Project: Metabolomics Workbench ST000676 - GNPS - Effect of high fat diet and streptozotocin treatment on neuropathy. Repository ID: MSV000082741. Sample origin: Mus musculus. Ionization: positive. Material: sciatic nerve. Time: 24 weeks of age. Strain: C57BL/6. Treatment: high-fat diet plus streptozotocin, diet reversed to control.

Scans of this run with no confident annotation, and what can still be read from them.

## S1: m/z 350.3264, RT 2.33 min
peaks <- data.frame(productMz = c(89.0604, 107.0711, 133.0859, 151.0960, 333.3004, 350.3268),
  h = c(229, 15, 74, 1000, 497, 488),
  label = c(NA, NA, NA, "C6H15O4+", "C19H41O4+ (NH3 lost)", "precursor"))
Result: [M+NH4]+ of C19H40O4; a weak lead is 2-[2-(2-tridecoxyethoxy)ethoxy]ethanol, CCCCCCCCCCCCCOCCOCCOCCO or something close to it. (p = 0.51).
Candidates for C19H40O4 [M+NH4]+, with the chance of each: 2-[2-(2-tridecoxyethoxy)ethoxy]ethanol, CCCCCCCCCCCCCOCCOCCOCCO (0.51); not listed (0.49)

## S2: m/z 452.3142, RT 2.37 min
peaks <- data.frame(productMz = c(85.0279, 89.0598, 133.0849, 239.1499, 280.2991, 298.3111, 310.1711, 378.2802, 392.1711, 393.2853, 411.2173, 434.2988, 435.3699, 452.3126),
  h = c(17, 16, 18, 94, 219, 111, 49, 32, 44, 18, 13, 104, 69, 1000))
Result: Best ion formula, uncertain: C22H47NO6P+. This scan alone may not settle the call.

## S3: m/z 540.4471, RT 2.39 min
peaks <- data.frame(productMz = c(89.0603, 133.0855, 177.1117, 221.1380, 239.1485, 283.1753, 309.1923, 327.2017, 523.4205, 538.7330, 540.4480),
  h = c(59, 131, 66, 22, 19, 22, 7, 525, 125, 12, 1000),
  label = c(NA, NA, NA, NA, NA, "C12H27O7+", NA, "C14H31O8+", "C28H59O8+ (NH3 lost)", NA, "precursor"))
Result: Likely formula C28H58O8 ([M+NH4]+, ion C28H62NO8+). (p = 0.87).
Candidates for C28H58O8 [M+NH4]+, with the chance of each: CCCCCCCCCCCCCCOCCOCCOCCOCCOCCOCCOCCO (0.26); CCCCCCCCCCCCC(C)OCCOCCOCCOCCOCCOCCOCCO (in silico) (0.06); not listed (0.68)

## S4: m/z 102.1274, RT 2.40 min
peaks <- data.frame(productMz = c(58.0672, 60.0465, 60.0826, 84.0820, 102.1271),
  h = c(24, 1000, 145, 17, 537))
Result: Best ion formula, uncertain: C6H16N+.

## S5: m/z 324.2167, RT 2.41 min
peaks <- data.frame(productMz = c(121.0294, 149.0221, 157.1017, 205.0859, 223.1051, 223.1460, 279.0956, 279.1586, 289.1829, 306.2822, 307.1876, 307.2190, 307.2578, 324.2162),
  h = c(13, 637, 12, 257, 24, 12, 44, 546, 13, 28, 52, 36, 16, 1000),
  label = c(NA, "C8H5O3+", NA, NA, NA, NA, NA, "C16H23O4+ (C2H7N lost)", NA, NA, "C18H27O4+ (NH3 lost)", NA, NA, "precursor"))
Result: Best ion formula, uncertain: C18H30NO4+. This scan alone may not settle the call. (p = 0.83).
Candidates for C18H26O4 [M+NH4]+, with the chance of each: Dipentyl phthalate, CCCCCOC(=O)c1ccccc1C(=O)OCCCCC (0.11); not listed (0.89)

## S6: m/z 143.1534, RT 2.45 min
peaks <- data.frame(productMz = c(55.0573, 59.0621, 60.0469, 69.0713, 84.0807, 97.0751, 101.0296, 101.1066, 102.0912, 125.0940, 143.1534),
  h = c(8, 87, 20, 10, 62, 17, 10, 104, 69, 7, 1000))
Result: Likely formula C8H18N2 ([M+H]+, ion C8H19N2+).

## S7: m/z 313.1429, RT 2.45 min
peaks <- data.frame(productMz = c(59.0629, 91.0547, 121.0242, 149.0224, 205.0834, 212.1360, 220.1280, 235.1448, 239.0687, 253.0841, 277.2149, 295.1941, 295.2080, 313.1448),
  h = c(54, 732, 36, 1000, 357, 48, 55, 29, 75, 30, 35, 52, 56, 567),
  label = c(NA, "C7H7+", NA, "C8H5O3+", NA, NA, NA, NA, "C15H11O3+ (C4H10O lost)", NA, NA, NA, NA, "precursor"))
Result: [M+H]+ of C19H20O4; probably Benzyl butyl phthalate, CCCCOC(=O)c1ccccc1C(=O)OCc1ccccc1 or a near isomer. This scan alone may not settle the call. (p = 0.79).
Candidates for C19H20O4 [M+H]+, with the chance of each: Benzyl butyl phthalate, CCCCOC(=O)c1ccccc1C(=O)OCc1ccccc1 (0.79); not listed (0.21)

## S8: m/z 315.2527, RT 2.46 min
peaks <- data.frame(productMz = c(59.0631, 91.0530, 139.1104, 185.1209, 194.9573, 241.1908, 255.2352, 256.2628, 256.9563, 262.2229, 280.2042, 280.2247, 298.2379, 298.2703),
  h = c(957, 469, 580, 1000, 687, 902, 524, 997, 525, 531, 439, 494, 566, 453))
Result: Best ion formula, uncertain: C18H35O4+.

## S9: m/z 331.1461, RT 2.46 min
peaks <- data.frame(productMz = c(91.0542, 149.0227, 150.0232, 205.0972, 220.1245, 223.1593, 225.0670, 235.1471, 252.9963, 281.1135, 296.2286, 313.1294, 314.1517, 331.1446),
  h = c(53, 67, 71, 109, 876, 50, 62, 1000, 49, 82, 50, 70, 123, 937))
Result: By mass alone: 91.0542 C7H7+. Ranked ion formulas (unconfirmed): C18H20FN2O3+, score 0.24.

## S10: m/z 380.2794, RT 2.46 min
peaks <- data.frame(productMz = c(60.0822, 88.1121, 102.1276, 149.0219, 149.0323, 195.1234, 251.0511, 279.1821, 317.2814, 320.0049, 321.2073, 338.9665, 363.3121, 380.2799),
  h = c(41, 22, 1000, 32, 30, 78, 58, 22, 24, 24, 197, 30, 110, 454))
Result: Ranked ion formulas (unconfirmed): C22H38NO4+, score 0.76. Under C22H38NO4+: main product ions: 321.2073 C19H29O4+, 102.1276 C6H16N+.

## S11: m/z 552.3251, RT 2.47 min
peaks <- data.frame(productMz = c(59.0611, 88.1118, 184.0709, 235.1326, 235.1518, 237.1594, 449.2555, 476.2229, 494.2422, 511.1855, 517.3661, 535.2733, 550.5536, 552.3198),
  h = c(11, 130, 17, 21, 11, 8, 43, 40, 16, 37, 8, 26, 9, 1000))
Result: By mass alone: 88.1118 C5H14N+, 59.0611 C2H7N2+.

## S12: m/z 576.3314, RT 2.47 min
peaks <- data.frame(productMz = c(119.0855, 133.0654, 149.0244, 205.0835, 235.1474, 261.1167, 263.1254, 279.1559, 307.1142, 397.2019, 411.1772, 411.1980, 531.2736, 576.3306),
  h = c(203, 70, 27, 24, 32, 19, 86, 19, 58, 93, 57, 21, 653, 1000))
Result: Losses from the precursor: C2H7N to 531.2736. By mass alone: 119.0855 C9H11+.

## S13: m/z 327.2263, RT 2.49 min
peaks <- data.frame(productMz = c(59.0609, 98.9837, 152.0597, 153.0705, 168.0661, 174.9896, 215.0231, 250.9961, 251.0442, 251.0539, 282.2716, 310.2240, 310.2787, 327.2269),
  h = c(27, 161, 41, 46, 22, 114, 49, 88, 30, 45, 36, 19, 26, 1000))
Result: By mass alone: 59.0609 C2H7N2+.

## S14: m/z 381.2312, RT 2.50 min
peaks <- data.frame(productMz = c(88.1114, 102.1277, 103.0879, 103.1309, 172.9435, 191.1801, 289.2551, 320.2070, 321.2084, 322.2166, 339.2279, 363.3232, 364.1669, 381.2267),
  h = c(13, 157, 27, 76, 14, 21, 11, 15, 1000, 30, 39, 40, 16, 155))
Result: Losses from the precursor: C2H4O2 to 321.2084. By mass alone: 102.1277 C6H16N+.

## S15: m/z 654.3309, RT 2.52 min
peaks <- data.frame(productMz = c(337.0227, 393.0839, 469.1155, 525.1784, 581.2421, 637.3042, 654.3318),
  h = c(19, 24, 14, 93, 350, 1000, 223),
  label = c(NA, NA, NA, "C25H35O8P2+", "C29H43O8P2+ (C4H11N lost)", "C33H51O8P2+ (NH3 lost)", "precursor"))
Result: Tentatively CC(C)(C)c1ccc(OP2(=O)OCC3(CO2)COP(=O)(Oc2ccc(C(C)(C)C)cc2C(C)(C)C)OC3)c(C(C)(C)C)c1 (C33H50O8P2, [M+NH4]+). (p = 0.63).
Candidates for C33H50O8P2 [M+NH4]+, with the chance of each: CC(C)(C)c1ccc(OP2(=O)OCC3(CO2)COP(=O)(Oc2ccc(C(C)(C)C)cc2C(C)(C)C)OC3)c(C(C)(C)C)c1 (0.63); not listed (0.37)
